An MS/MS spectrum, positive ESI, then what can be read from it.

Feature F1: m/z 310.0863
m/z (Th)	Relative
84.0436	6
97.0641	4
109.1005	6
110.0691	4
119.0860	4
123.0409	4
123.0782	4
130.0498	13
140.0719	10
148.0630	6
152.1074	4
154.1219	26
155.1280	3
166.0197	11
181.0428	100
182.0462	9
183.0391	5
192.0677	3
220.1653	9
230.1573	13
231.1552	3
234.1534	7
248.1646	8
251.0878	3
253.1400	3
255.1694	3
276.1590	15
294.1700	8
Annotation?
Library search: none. Candidate ion formulas, none certain: C13H16N3O4S+ (score 0.13, explains 66%). Precursor loses C5H7NO3 to 181.0428. By mass alone: 130.0498 C5H8NO3+, 109.1005 C8H13+. tR 2.8 min.

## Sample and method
Source: Homo sapiens
Acquired on: maXis
Extract: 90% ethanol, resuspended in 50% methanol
Material: feces (swab extract)
Method: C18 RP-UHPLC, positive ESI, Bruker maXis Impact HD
Study: feeding study
